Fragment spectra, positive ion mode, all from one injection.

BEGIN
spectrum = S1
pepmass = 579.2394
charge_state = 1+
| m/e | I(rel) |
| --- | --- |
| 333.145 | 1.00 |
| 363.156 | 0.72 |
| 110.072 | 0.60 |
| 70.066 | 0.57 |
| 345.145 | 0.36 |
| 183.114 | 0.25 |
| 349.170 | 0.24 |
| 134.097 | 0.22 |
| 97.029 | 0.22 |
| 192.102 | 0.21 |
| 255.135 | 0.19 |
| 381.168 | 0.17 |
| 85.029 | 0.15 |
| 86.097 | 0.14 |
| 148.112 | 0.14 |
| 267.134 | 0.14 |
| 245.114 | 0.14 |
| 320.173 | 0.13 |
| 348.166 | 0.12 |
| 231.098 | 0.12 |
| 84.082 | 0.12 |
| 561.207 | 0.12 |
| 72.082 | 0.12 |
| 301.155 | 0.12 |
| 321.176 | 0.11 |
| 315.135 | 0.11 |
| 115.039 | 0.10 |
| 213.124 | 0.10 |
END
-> Neutral losses: C12H20O10 to 255.135. Small ions: 134.097 C9H12N+, 110.072 C5H8N3+, 97.029 C5H5O2+. Often a marker: 110.072 (histidine immonium); isomers are possible. Retention 5.9 min.

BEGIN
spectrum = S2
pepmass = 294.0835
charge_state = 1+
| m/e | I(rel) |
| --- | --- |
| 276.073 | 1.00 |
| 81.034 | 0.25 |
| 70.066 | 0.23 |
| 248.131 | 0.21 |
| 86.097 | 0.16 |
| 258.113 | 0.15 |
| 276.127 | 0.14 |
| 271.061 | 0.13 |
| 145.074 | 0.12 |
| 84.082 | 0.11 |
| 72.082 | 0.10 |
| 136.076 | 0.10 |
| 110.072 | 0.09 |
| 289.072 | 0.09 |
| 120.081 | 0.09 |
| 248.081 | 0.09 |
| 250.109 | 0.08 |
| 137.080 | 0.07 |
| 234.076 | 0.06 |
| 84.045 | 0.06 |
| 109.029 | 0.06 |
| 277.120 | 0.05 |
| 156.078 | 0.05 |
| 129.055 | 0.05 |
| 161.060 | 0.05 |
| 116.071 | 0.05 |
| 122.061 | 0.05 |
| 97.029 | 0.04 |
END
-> Neutral losses: H2O to 276.073. Ranked ion formulas (unconfirmed): C11H12N5O5+ (63% of fragment height). Top candidate: [M+H]+ of C11H11N5O5. Assuming C11H12N5O5+: main product ions: 276.073 C11H10N5O4+, 136.076 C8H10NO+, 81.034 C5H5O+, 70.066 C4H8N+. Retention 5.9 min.

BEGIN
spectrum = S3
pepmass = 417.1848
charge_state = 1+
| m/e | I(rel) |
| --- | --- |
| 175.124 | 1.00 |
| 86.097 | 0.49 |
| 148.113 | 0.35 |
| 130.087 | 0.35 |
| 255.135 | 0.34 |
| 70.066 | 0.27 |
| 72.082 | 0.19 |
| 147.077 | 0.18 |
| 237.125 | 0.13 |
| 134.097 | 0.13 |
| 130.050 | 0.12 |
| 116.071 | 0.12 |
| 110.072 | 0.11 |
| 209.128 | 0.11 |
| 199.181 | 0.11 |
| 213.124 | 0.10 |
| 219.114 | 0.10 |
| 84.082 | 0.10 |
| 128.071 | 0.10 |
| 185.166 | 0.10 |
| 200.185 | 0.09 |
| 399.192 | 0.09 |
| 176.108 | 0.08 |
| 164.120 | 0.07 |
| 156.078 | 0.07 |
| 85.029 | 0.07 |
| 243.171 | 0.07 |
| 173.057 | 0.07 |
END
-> Neutral losses: C6H10O5 to 255.135. Small ions: 148.113 C10H14N+, 130.087 C6H12NO2+, 86.097 C5H12N+. Often a marker: 86.097 (leucine or isoleucine immonium); isomers are possible. Ranked ion formulas (unconfirmed): C22H29N2O4S+ (92% of fragment height). Retention 5.9 min.

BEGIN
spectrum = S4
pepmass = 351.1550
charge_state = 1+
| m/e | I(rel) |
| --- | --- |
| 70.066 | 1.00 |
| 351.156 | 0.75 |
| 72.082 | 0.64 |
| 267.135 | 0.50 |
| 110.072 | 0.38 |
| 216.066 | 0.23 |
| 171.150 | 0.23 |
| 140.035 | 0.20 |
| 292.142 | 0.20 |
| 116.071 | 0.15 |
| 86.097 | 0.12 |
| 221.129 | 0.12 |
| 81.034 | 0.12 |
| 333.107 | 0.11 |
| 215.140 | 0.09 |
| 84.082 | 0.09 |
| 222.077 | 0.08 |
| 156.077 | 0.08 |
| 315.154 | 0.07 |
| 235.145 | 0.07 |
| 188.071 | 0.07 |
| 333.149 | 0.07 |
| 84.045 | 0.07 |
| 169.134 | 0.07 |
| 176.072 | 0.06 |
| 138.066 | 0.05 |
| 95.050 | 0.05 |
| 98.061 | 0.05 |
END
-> C17H23N2O6+; most likely C17H22N2O6 as [M+H]+. No structure assigned. This scan alone may not settle the call. Confidence 0.70. Retention 5.9 min.

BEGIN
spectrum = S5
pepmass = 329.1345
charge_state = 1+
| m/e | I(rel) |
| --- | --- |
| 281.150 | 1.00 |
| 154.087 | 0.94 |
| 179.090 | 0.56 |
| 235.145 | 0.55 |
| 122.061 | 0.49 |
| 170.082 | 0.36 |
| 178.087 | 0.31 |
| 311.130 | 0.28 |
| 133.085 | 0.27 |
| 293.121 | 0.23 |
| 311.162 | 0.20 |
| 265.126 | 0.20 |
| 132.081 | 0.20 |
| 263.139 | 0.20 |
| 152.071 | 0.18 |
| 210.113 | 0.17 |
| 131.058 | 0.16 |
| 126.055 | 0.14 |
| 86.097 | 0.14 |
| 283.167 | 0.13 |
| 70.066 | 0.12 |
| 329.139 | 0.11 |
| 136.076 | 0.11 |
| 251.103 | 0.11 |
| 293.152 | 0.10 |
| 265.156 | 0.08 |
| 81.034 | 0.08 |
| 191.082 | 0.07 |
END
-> Neutral losses: C8H13NO5 to 126.055. Small ions: 170.082 C8H12NO3+, 154.087 C8H12NO2+, 122.061 C7H8NO+. Retention 5.9 min.

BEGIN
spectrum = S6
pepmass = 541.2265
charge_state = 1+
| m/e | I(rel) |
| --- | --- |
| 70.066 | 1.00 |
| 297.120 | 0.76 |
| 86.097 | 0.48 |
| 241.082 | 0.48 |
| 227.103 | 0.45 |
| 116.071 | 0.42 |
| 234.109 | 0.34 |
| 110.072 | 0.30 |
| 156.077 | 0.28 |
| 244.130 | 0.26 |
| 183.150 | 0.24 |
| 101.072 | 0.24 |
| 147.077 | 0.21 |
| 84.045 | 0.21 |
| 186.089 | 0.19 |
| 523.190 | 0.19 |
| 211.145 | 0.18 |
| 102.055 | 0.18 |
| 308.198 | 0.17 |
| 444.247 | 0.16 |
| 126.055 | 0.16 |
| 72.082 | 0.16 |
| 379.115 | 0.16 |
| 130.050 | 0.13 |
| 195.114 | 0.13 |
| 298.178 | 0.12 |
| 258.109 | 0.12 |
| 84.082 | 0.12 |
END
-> Small ions: 116.071 C5H10NO2+, 110.072 C5H8N3+, 86.097 C5H12N+. Often a marker: 110.072 (histidine immonium), 86.097 (leucine or isoleucine immonium); isomers are possible. Retention 5.9 min.

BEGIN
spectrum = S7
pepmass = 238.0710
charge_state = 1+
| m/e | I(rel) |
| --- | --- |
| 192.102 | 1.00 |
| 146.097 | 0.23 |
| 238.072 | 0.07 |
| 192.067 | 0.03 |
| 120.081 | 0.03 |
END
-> Ion formula C11H12NO5+; adduct and structure open. This scan alone may not settle the call. Some main peaks are unassigned, so the spectrum may be mixed. Retention 5.9 min.

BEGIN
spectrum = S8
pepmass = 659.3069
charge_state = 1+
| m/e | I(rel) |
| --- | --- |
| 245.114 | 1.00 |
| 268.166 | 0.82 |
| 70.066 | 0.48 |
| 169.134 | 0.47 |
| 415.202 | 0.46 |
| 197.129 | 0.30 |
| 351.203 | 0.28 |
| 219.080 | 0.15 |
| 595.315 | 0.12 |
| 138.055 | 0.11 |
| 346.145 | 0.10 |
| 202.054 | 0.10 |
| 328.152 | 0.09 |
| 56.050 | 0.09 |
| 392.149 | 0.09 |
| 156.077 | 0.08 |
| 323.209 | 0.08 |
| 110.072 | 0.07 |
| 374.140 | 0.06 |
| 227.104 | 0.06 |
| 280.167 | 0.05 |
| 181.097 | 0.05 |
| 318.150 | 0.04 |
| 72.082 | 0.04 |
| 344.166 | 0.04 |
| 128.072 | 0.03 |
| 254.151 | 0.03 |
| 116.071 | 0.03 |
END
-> Small ions: 169.134 C9H17N2O+, 156.077 C6H10N3O2+, 138.055 C7H8NO2+. Retention 5.9 min.

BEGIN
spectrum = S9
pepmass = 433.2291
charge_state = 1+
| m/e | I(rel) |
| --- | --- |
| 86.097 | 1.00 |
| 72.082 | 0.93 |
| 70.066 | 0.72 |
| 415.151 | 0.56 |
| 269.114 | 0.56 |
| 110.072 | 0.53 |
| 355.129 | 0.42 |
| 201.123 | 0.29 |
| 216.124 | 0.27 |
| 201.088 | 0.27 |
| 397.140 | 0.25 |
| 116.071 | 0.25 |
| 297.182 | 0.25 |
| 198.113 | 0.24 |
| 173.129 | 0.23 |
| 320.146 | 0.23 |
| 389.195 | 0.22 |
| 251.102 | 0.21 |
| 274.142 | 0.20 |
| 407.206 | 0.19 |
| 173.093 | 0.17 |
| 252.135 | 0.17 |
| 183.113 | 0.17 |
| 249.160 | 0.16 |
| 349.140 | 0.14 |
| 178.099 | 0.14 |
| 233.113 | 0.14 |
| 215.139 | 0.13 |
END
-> Best ion formula, uncertain: C18H33N4O8+. This scan alone may not settle the call. Confidence 0.78. Retention 5.9 min.
Ranked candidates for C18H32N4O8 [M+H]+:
O=C(O)CN1CCCN(CC(=O)O)CCN(CC(=O)O)CCCN(CC(=O)O)CC1 0.28
Asp-Leu-Val-Ser, CC(C)CC(NC(=O)C(N)CC(=O)O)C(=O)NC(C(=O)NC(CO)C(=O)O)C(C)C 0.03
something else 0.69

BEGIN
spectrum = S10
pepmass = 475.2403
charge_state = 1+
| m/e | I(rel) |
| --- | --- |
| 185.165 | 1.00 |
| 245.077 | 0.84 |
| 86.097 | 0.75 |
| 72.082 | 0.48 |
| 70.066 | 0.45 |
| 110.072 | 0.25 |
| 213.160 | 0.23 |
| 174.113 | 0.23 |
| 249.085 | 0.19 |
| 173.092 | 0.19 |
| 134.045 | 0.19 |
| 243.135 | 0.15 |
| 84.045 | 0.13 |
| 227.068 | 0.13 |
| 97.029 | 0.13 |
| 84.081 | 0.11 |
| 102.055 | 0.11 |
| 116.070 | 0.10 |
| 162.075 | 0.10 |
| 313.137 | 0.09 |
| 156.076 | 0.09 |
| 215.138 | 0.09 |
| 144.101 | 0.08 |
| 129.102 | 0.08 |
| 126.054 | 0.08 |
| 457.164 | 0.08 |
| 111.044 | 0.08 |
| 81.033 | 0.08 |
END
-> Small ions: 110.072 C5H8N3+, 86.097 C5H12N+, 72.082 C4H10N+. Often a marker: 110.072 (histidine immonium), 86.097 (leucine or isoleucine immonium); isomers are possible. Retention 5.9 min.

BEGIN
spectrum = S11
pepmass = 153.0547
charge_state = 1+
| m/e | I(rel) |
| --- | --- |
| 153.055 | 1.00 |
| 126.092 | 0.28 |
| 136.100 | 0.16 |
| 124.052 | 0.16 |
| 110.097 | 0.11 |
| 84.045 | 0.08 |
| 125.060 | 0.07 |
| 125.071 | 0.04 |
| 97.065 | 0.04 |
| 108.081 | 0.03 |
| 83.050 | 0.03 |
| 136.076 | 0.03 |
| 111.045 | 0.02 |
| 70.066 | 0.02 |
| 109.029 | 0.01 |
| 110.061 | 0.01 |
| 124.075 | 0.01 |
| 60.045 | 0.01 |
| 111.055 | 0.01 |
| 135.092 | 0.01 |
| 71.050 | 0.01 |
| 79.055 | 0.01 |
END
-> Neutral losses: CO to 125.060. Best ion formula, uncertain: C8H9O3+. Retention 5.9 min.

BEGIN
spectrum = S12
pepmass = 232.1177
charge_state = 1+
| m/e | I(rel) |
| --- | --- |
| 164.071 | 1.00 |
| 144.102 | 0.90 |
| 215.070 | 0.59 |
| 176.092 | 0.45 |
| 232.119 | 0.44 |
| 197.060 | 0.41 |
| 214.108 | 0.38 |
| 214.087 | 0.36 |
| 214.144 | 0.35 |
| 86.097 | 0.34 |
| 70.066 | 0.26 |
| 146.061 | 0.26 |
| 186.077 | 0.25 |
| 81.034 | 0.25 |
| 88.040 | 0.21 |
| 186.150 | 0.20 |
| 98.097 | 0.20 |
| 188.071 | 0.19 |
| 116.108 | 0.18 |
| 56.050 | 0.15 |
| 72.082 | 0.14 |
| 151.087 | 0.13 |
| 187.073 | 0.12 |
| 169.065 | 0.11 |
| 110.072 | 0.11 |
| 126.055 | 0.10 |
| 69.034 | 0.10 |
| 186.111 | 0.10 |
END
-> Neutral losses: H2O to 214.108, C2H6O to 186.077, C6H10O5 to 70.066. Best ion formula, uncertain: C10H18NO5+. Confidence 0.83. Retention 5.9 min.

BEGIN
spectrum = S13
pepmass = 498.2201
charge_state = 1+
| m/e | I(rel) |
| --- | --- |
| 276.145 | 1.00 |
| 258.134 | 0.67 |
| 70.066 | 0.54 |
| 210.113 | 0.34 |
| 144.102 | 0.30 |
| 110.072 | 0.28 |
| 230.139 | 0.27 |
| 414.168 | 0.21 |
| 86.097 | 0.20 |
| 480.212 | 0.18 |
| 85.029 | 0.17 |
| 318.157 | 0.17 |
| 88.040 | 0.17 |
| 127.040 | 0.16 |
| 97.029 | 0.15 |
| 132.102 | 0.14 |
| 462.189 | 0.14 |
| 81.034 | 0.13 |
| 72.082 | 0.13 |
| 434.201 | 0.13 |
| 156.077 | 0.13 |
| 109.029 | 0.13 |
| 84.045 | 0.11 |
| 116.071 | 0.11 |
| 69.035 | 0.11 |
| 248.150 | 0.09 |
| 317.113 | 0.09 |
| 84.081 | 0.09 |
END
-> Neutral losses: H2O to 480.212. Best ion formula, uncertain: C20H36NO13+. Confidence 0.64. Retention 5.9 min.

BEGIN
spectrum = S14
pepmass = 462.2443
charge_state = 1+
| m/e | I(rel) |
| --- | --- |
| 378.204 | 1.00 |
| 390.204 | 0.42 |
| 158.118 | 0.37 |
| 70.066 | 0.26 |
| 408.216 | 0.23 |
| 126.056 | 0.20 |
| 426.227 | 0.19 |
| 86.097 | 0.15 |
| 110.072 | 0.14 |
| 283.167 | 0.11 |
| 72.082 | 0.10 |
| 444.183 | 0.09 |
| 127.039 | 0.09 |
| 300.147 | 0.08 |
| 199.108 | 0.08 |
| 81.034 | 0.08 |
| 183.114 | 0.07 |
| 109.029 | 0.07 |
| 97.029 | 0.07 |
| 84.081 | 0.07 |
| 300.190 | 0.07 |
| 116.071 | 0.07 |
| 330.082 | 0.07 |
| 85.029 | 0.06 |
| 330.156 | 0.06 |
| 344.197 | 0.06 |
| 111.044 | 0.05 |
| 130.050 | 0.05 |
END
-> Small ions: 158.118 C8H16NO2+, 126.056 C6H8NO2+, 70.066 C4H8N+. Often a marker: 70.066 (proline immonium); isomers are possible. Ranked ion formulas (unconfirmed): C20H36N3O9+ (84% of fragment height). Retention 5.9 min.

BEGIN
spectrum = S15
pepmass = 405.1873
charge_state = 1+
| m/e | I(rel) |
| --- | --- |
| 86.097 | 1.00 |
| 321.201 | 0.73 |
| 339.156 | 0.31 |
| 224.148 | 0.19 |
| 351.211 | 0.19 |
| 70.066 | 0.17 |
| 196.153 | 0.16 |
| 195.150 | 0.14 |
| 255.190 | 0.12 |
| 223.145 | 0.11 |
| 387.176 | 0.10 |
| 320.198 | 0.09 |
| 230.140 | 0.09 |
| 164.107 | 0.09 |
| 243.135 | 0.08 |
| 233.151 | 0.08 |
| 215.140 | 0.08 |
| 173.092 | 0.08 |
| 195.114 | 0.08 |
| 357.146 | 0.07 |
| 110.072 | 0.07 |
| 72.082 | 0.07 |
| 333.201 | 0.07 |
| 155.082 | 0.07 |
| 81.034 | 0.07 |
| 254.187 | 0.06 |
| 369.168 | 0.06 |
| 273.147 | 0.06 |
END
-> Small ions: 164.107 C10H14NO+, 86.097 C5H12N+, 70.066 C4H8N+. Often a marker: 86.097 (leucine or isoleucine immonium), 70.066 (proline immonium); isomers are possible. Ranked ion formulas (unconfirmed): C18H33N2O4S2+ (73% of fragment height). Retention 5.9 min.

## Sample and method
Source given for the study: cereal vinegar sediment (food)
MS platform: Q Exactive HF-X
Material: cereal vinegar sediment
Method: positive mode, HSS T3, Q Exactive HF-X
Extract: 80% methanol
Study: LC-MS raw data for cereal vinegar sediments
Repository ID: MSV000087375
